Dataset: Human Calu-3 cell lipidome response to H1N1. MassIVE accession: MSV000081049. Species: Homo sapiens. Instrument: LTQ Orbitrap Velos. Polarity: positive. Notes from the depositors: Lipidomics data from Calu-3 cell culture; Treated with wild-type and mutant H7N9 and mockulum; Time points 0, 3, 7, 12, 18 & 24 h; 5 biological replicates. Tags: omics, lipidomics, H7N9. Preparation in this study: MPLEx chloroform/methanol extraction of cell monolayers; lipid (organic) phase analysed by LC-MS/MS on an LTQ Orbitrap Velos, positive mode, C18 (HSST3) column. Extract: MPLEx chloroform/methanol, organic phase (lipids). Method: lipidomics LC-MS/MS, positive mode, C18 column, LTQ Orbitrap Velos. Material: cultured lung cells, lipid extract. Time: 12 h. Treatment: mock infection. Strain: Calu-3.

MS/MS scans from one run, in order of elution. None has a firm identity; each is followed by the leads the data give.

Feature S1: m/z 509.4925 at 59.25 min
**low [0-5%]** 104.1071 / 141.1632 [C10H21+] / 184.0710 / 151.1482 [C11H19+] / 239.2332 / 97.9032 / 260.2171 / 108.9509 / 398.4263
**mid [5-25%]** 123.1168 [C9H15+] / 269.2470 [C17H33O2+] / 97.1011 [C7H13+] / 111.1168 [C8H15+] / 99.1171 [C7H15+] / 137.1325 [C10H17+] / 229.2164 [C14H29O2+] / 113.1325 [C8H17+] / 193.1949 [C14H25+]
**high [25-60%]** 211.2051 [C14H27O+] / 95.0856 [C7H11+] / 109.1012 [C8H13+]
**top [60-100%]** 509.4932 [C33H65O3+ (precursor)]
Annotation: Tentative composition C33H65O3+. Estimated probability 0.81.

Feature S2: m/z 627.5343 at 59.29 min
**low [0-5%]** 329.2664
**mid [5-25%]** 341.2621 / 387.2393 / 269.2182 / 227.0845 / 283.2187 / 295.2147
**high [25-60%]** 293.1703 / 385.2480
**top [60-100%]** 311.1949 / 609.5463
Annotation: Composition C41H71O4+; not identified further. This scan alone may not settle the call. Much of the strong signal is not assigned to this ion.

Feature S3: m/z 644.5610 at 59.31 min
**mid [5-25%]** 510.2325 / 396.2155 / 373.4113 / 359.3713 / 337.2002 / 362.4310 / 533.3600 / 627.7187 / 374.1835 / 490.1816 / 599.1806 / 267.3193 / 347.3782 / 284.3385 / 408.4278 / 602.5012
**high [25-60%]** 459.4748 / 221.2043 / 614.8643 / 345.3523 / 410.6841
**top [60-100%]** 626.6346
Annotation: Tentative composition C41H74NO4+. This scan alone may not settle the call.

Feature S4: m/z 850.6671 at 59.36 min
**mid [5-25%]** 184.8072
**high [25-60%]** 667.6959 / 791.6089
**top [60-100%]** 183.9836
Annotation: Tentative composition C50H93NO7P+. This scan alone may not settle the call.

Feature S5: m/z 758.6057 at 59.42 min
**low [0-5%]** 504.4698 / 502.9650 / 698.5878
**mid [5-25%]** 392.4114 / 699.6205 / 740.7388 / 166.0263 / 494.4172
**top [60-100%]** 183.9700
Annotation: Tentative composition C43H85NO7P+. This scan alone may not settle the call. Much of the strong signal is not assigned to this ion.

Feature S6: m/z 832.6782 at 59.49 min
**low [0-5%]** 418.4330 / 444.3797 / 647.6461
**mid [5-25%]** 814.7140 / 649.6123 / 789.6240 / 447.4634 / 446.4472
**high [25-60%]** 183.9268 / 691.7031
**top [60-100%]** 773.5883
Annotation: Composition C47H95NO8P+; not identified further. This scan alone may not settle the call.

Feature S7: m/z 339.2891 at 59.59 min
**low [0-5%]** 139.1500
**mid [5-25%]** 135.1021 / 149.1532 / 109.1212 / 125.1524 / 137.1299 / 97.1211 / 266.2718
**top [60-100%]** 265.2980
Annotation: Composition C21H39O3+; not identified further. This scan alone may not settle the call.

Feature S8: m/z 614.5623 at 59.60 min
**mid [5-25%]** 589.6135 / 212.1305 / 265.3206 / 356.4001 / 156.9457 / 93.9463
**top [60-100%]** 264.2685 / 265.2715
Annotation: Tentative composition C37H74NO5+. What was isolated is the M+2 isotope of that ion.

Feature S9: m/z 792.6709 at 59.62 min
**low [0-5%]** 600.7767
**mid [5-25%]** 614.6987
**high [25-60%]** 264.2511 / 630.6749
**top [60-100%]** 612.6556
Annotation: Probably HexCer 42:2;O2, C48H91NO8, as [M+H-H2O]+. This scan alone may not settle the call. Estimated probability 0.76.

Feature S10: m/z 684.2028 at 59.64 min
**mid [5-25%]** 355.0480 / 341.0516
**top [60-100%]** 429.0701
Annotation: Likely siloxane background ion. This scan alone may not settle the call. Estimated probability 0.93.

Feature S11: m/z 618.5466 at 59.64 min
**low [0-5%]** 95.0849 [C7H11+] / 337.2317 / 421.7697 / 162.8292 / 160.1614 / 108.0177
**mid [5-25%]** 282.2793 [C18H36NO+] / 252.2686 [C17H34N+] / 314.2770 / 309.3264
**top [60-100%]** 264.2683 [C18H34N+]
Annotation: Tentative composition C39H72NO4+. This scan alone may not settle the call. Estimated probability 0.80.

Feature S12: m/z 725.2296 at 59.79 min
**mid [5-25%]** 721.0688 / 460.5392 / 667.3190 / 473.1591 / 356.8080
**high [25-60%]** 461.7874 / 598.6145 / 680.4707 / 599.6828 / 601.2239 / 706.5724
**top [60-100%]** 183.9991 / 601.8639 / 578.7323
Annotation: Tentative composition C33H41O18+. This scan alone may not settle the call.

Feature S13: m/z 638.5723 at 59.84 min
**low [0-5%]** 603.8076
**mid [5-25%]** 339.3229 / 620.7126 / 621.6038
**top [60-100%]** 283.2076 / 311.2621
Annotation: Tentative composition C39H76NO5+.

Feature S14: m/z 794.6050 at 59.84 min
**low [0-5%]** 266.3042
**mid [5-25%]** 613.7211 / 632.7312 / 265.2535 [C18H33O+] / 264.3138 / 612.7753 / 616.8306 / 631.7114 / 602.7957
**high [25-60%]** 614.7605
**top [60-100%]** 735.5942 [C44H82NO5P+•]
Annotation: Tentatively the lipid PC O-36:2 (C44H86NO7P, [M+Na]+). This scan alone may not settle the call. Estimated probability 0.59.

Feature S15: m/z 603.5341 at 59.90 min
**low [0-5%]** 177.1639 [C13H21+] / 97.0650 [C6H9O+] / 153.1275 [C10H17O+] / 125.1324 [C9H17+]
**mid [5-25%]** 111.1169 [C8H15+] / 247.2418 [C18H31+] / 107.0856 [C8H11+] / 93.0700 [C7H9+] / 163.1480 [C12H19+] / 151.1478 [C11H19+] / 137.1324 [C10H17+] / 165.1637 [C12H21+] / 139.1116 [C9H15O+] / 111.0806 [C7H11O+] / 99.0806 [C6H11O+]
**high [25-60%]** 97.1013 [C7H13+] / 135.1168 [C10H15+] / 265.2522 [C18H33O+] / 149.1324 [C11H17+] / 123.1168 [C9H15+]
**top [60-100%]** 95.0856 [C7H11+] / 109.1013 [C8H13+] / 603.5339 [C39H71O4+ (precursor)] / 121.1012 [C9H13+]
Annotation: Likely formula C39H72O5 ([M+H-H2O]+, ion C39H71O4+). Likely class: Glycerolipids. Estimated probability 0.88.

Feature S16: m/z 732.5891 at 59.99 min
**low [0-5%]** 393.2953
**mid [5-25%]** 591.5707 [C39H75O3+] / 339.2888 [C21H39O3+] / 341.2957 / 368.3237
**high [25-60%]** 340.2924
**top [60-100%]** 184.0730 [C5H15NO4P+]
Annotation: Tentative composition C41H83NO7P+. Estimated probability 0.81.
